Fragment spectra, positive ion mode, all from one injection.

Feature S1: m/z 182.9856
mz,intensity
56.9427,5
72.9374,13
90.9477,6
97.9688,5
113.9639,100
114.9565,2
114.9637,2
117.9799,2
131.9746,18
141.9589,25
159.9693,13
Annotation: Likely inorganic or metal-containing ion. Confidence 0.80. Retention time: 313 s.

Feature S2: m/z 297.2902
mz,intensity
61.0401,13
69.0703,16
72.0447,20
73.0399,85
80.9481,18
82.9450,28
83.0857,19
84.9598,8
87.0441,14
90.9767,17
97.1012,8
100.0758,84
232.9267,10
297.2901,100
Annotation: Tentatively [(Z)-heptadec-8-enyl]urea, CCCCCCCCC=CCCCCCCCNC(N)=O or a related isomer (C18H36N2O, [M+H]+). Confidence 0.57. Retention time: 311 s.
Possible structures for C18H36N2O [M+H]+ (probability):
0.57 [(Z)-heptadec-8-enyl]urea, CCCCCCCCC=CCCCCCCCNC(N)=O
0.43 not listed
Peak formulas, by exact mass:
297.2901 = C18H37N2O+ precursor
100.0758 = C5H10NO+ (C13H27N lost)
97.1012 = C7H13+
83.0857 = C6H11+
73.0399 = C2H5N2O+
72.0447 = C3H6NO+
69.0703 = C5H9+

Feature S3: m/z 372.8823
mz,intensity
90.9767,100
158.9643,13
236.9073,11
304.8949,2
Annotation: Likely inorganic or metal-containing ion. Confidence 0.80. Retention time: 309 s.

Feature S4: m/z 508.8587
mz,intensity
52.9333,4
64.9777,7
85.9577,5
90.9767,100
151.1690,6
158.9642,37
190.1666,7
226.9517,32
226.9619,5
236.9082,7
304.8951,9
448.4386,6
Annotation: Likely inorganic or metal-containing ion. Confidence 0.80. Retention time: 323 s.

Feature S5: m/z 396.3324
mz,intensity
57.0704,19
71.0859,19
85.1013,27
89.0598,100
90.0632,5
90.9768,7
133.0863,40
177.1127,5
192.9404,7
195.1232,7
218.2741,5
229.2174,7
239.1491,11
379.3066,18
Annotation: Tentatively 2-[2-[2-[2-(2-decoxyethoxy)ethoxy]ethoxy]ethoxy]ethanol, CCCCCCCCCCOCCOCCOCCOCCOCCO or a related isomer (C20H42O6, [M+NH4]+). Likely class: Organooxygen compounds. Confidence 0.51. Retention time: 324 s.
Possible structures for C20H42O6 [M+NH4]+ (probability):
0.51 2-[2-[2-[2-(2-decoxyethoxy)ethoxy]ethoxy]ethoxy]ethanol, CCCCCCCCCCOCCOCCOCCOCCOCCO
0.06 CCCCC(C)CCCCOCCOCCOCCOCCOCCO
0.05 CCCCCCC(C)CCOCCOCCOCCOCCOCCO
0.04 CC(C)CCCCCCCOCCOCCOCCOCCOCCO
0.04 CCCCCC(C)CCCOCCOCCOCCOCCOCCO
0.30 not listed
Peak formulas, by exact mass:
379.3066 = C20H43O6+ (NH3 lost)
239.1491 = C10H23O6+ (C10H23N lost)
195.1232 = C8H19O5+
177.1127 = C8H17O4+
133.0863 = C6H13O3+
89.0598 = C4H9O2+
85.1013 = C6H13+
71.0859 = C5H11+
57.0704 = C4H9+

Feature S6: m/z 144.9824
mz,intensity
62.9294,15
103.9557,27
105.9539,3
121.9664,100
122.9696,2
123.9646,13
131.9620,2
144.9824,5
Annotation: Likely inorganic or metal-containing ion. Confidence 0.80. Retention time: 308 s.

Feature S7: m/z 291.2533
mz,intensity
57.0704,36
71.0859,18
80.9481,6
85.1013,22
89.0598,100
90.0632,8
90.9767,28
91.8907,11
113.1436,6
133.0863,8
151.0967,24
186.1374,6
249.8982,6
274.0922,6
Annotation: Likely 2-[2-(2-decoxyethoxy)ethoxy]ethanol, CCCCCCCCCCOCCOCCOCCO or a close isomer (C16H34O4, [M+H]+). Likely class: Organooxygen compounds. Confidence 0.72. Retention time: 324 s.
Possible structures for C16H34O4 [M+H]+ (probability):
0.72 2-[2-(2-decoxyethoxy)ethoxy]ethanol, CCCCCCCCCCOCCOCCOCCO
0.28 not listed
Peak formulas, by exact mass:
151.0967 = C6H15O4+ (C10H20 lost)
85.1013 = C6H13+
71.0859 = C5H11+
57.0704 = C4H9+

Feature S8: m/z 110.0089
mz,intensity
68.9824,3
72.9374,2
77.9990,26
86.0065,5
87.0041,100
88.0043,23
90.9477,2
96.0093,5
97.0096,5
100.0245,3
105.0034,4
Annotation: Reads as magnesium adduct ion (MgC3H4NO2+). Confidence 0.94. Retention time: 320 s.

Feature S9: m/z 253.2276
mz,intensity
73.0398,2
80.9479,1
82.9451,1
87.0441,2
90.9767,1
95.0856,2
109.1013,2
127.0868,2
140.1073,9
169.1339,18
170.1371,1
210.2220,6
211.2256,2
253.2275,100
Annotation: Best ion formula, uncertain: C15H29N2O+. Confidence 0.81. Retention time: 314 s.
Peak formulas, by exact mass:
253.2275 = C15H29N2O+ precursor
210.2220 = C14H28N+ (HNCO lost)
169.1339 = C9H17N2O+ (C6H12 lost)
140.1073 = C8H14NO+ (C7H15N lost)
127.0868 = C6H11N2O+ (C9H18 lost)
109.1013 = C8H13+ (C7H16N2O lost)
95.0856 = C7H11+ (C8H18N2O lost)
73.0398 = C2H5N2O+ (C13H24 lost)

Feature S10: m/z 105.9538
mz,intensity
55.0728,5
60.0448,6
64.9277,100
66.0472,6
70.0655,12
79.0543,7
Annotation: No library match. Formula: undetermined. Retention time: 316 s.

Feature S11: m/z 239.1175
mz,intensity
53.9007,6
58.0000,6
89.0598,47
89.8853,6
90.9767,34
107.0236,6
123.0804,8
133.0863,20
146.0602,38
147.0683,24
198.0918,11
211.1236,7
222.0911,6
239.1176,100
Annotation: Best ion formula, uncertain: C15H15N2O+. This spectrum alone may not be enough to confirm it. Retention time: 303 s.

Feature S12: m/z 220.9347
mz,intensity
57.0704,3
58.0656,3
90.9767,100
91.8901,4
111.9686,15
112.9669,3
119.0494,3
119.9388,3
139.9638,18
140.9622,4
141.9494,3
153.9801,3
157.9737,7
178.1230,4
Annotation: Likely inorganic or metal-containing ion. Confidence 0.80. Retention time: 321 s.

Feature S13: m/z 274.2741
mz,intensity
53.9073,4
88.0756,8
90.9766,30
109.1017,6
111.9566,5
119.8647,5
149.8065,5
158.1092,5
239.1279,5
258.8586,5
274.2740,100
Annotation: Best ion formula, uncertain: C16H36NO2+. Retention time: 305 s.

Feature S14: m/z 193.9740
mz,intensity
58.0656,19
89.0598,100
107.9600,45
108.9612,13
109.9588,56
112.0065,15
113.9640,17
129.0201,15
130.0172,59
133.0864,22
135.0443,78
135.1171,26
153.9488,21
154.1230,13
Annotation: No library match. Formula: undetermined. Retention time: 314 s.

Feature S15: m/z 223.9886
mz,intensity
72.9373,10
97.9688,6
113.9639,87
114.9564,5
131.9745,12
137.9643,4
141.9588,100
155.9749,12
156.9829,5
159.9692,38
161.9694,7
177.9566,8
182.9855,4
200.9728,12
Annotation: Likely inorganic or metal-containing ion. Confidence 0.80. Retention time: 306 s.

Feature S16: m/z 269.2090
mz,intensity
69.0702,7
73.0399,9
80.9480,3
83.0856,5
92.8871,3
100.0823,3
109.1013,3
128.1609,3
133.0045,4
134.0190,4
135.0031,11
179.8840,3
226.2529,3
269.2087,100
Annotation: The ion is C14H30NaO3+. This ion alone may not settle the call. Retention time: 325 s.

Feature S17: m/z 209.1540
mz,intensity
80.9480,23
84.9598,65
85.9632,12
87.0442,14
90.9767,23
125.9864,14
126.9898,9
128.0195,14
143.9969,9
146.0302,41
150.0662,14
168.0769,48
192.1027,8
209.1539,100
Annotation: Best ion formula, uncertain: C13H21O2+. Possibly formed in the source. Much of the strong signal is not assigned to this ion. Retention time: 323 s.

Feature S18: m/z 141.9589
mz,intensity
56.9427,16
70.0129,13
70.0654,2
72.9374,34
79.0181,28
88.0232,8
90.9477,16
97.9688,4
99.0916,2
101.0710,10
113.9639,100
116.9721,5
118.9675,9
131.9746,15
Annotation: Likely inorganic or metal-containing ion. Confidence 0.80. Retention time: 325 s.

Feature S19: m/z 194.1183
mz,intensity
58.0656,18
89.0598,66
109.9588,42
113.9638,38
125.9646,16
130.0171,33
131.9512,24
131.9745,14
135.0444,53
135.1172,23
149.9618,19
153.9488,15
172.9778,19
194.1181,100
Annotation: Best ion formula, uncertain: C11H16NO2+. Retention time: 315 s.

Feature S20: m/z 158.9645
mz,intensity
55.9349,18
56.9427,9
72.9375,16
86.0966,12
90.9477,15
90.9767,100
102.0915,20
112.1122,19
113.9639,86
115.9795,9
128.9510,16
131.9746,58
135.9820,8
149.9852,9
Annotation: Likely inorganic or metal-containing ion. A better scan would help confirm this. Confidence 0.78. Retention time: 309 s.

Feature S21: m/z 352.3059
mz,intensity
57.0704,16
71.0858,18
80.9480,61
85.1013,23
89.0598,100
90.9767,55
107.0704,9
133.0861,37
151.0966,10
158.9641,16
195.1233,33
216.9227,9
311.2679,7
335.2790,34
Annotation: Tentatively 2-[2-[2-(2-decoxyethoxy)ethoxy]ethoxy]ethanol, CCCCCCCCCCOCCOCCOCCOCCO or a related isomer (C18H38O5, [M+NH4]+). Likely class: Organooxygen compounds. Confidence 0.59. Retention time: 325 s.
Possible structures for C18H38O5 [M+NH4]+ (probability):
0.59 2-[2-[2-(2-decoxyethoxy)ethoxy]ethoxy]ethanol, CCCCCCCCCCOCCOCCOCCOCCO
0.07 2-[2-[2-[2-(8-methylnonoxy)ethoxy]ethoxy]ethoxy]ethanol, CC(C)CCCCCCCOCCOCCOCCOCCO
0.34 not listed
Peak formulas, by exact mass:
335.2790 = C18H39O5+ (NH3 lost)
195.1233 = C8H19O5+ (C10H23N lost)
151.0966 = C6H15O4+
107.0704 = C4H11O3+
85.1013 = C6H13+
71.0858 = C5H11+
57.0704 = C4H9+

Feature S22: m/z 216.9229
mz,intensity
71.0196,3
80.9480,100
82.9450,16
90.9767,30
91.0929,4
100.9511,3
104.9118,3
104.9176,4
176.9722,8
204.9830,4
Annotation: Reads as salt cluster ion (C2O2ClF3Na3+). Confidence 0.97. Retention time: 308 s.

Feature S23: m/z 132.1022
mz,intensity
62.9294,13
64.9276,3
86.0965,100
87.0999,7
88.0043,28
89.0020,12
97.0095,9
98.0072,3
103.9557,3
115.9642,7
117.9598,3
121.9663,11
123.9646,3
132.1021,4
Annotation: Tentatively Leucine, CC(C)CC(N)C(=O)O or a related isomer (C6H13NO2, [M+H]+). Likely class: Carboxylic acids and derivatives. Confidence 0.67. Retention time: 326 s.
Possible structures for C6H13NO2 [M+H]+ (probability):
0.67 Leucine, CC(C)CC(N)C(=O)O
0.06 Isoleucine, CCC(C)C(N)C(=O)O
0.27 not listed
Peak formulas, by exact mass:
132.1021 = C6H14NO2+ precursor
86.0965 = C5H12N+ (CH2O2 lost)

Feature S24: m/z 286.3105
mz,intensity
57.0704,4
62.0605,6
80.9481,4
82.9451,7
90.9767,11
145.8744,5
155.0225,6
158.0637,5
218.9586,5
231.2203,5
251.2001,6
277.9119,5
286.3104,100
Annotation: The ion is C18H40NO+. A better scan would help confirm this. Retention time: 312 s.

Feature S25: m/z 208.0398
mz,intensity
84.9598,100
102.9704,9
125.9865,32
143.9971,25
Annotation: Reads as calcium adduct ion (CaC7H10N3O2+). Confidence 0.80. Retention time: 307 s.

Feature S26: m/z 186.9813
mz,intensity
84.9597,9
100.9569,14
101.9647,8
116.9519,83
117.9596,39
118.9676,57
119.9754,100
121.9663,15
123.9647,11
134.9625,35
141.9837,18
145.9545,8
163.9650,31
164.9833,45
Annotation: Likely inorganic or metal-containing ion. Confidence 0.80. Retention time: 317 s.

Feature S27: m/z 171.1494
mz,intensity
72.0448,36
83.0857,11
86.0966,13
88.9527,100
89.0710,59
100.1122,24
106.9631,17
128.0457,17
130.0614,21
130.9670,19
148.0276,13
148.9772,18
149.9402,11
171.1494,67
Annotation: Best ion formula, uncertain: C9H19N2O+. Much of the strong signal is not assigned to this ion. Retention time: 318 s.

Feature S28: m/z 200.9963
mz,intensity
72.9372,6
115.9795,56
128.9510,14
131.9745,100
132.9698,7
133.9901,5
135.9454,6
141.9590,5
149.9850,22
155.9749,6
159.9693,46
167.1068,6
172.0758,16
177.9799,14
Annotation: Likely inorganic or metal-containing ion. Confidence 0.80. Retention time: 302 s.

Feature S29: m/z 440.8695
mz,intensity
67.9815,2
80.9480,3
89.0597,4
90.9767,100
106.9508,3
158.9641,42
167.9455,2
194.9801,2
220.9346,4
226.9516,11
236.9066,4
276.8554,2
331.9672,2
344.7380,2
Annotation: Likely inorganic or metal-containing ion. Confidence 0.80. Retention time: 320 s.

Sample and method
Sample origin: Homo sapiens
Instrument: Q Exactive
Study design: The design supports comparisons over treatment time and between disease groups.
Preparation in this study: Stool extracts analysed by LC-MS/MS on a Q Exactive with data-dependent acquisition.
Sample metadata: material: feces; time: week 1; clinical group: ulcerative colitis
Data set: Untargeted Metabolomics Samples UCSD
